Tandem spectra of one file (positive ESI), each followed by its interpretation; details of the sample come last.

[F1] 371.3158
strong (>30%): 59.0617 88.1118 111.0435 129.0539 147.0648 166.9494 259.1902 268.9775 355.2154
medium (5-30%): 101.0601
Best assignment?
Composition C22H43O4+; not identified further. Observed at 10.8 min.

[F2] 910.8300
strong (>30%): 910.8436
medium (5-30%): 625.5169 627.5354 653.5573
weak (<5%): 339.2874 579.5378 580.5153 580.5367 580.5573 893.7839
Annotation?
Ion formula probably C59H108NO5+. Observed at 10.9 min.
Annotated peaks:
- 627.5354 C41H71O4+
- 625.5169 C41H69O4+
- 339.2874 C21H39O3+

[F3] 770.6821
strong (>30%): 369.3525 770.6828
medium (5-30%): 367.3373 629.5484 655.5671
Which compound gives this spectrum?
A weak lead: CE 26:6, C53H84O2, [M+NH4]+. Observed at 11.0 min.
Annotated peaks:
- 770.6828 C53H88NO2+ (precursor)
- 369.3525 C27H45+
- 367.3373 C27H43+

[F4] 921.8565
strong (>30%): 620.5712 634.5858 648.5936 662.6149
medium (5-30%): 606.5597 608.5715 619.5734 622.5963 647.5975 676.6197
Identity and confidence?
Ion formula probably C57H113N2O6+. Another ion of the same compound would help confirm this. Observed at 11.1 min.
Annotated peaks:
- 676.6197 C43H82NO4+
- 648.5936 C41H78NO4+
- 619.5734 C39H75N2O3+

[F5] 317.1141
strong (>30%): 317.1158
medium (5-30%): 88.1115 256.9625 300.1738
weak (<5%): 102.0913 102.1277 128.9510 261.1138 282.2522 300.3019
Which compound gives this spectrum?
Low-mass fragments fit 102.1277 C6H16N+, 88.1115 C5H14N+. Observed at 11.1 min.

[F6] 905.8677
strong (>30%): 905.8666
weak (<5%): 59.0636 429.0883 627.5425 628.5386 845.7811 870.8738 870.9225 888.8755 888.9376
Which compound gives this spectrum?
Ion formula probably C57H113N2O5+. Another ion of the same compound would help confirm this. Observed at 11.2 min.

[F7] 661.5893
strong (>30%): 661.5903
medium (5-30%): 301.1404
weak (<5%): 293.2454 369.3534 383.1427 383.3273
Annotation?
Ion formula probably C44H78NaO2+. Another ion of the same compound would help confirm this. Observed at 11.2 min.

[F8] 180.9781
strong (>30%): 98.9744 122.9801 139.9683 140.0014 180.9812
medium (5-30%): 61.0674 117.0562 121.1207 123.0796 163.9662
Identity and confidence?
Likely inorganic or metal-containing ion. This scan alone may not settle the call. Observed at 11.3 min.

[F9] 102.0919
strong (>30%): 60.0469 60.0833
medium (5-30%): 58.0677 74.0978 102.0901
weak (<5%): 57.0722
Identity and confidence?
Ion formula probably C5H12NO+. Observed at 11.4 min.

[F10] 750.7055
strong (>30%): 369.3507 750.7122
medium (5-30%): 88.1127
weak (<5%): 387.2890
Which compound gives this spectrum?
A weak lead: CE 24:2, C51H88O2, [M+NH4]+. Observed at 11.7 min.
Annotated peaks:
- 750.7122 C51H92NO2+ (precursor)
- 369.3507 C27H45+

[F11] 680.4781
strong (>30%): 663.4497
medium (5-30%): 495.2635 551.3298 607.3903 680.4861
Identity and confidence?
[M+NH4]+ of C42H63O4P; probably Tris(2,4-di-tert-butylphenyl)phosphate, CC(C)(C)c1ccc(OP(=O)(Oc2ccc(C(C)(C)C)cc2C(C)(C)C)Oc2ccc(C(C)(C)C)cc2C(C)(C)C)c(C(C)(C)C)c1 or a near isomer. Observed at 12.3 min.
Annotated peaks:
- 680.4861 C42H67NO4P+ (precursor)
- 663.4497 C42H64O4P+ loss of NH3
- 607.3903 C38H56O4P+ loss of C4H11N
- 551.3298 C34H48O4P+
- 495.2635 C30H40O4P+
Structure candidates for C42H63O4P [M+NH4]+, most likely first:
- 0.36 Tris(2,4-di-tert-butylphenyl)phosphate, CC(C)(C)c1ccc(OP(=O)(Oc2ccc(C(C)(C)C)cc2C(C)(C)C)Oc2ccc(C(C)(C)C)cc2C(C)(C)C)c(C(C)(C)C)c1
- 0.04 tris(3,5-ditert-butylphenyl) phosphate, CC(C)(C)c1cc(OP(=O)(Oc2cc(C(C)(C)C)cc(C(C)(C)C)c2)Oc2cc(C(C)(C)C)cc(C(C)(C)C)c2)cc(C(C)(C)C)c1
- 0.60 not listed

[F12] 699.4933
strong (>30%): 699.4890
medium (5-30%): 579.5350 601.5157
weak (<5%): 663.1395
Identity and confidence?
Likely formula C37H73O8P ([M+Na]+, ion C37H73NaO8P+). Likely class: Glycerophospholipids. This scan alone may not settle the call. Observed at 12.3 min.
Annotated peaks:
- 699.4890 C37H73NaO8P+ (precursor)
- 601.5157 C37H70NaO4+ loss of H3PO4
- 579.5350 C35H72NaO4+

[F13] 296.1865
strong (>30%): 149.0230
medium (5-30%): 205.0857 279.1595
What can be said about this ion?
[M+NH4]+ of C16H22O4; probably Dibutyl phthalate, CCCCOC(=O)c1ccccc1C(=O)OCCCC or a near isomer. Observed at 12.5 min.
Annotated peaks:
- 279.1595 C16H23O4+ loss of NH3
- 149.0230 C8H5O3+
Structure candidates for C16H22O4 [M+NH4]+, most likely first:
- 0.45 Dibutyl phthalate, CCCCOC(=O)c1ccccc1C(=O)OCCCC
- 0.03 Diisobutyl phthalate, CC(C)COC(=O)c1ccccc1C(=O)OCC(C)C
- 0.52 not listed

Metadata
Organism: Mus musculus
Study design: Macrophages from wild type and RAGE knockout mice were left untreated or exposed to BSA control, palmitate plus oleate, or conditioned media from adipocytes treated with BSA or palmitate plus oleate. The study examines how fatty acids and genotype affect macrophage lipid levels, with 4 replicates per group.
Material: macrophages
Genotype: RAGE knockout
Method: QTOF positive mode
Dataset: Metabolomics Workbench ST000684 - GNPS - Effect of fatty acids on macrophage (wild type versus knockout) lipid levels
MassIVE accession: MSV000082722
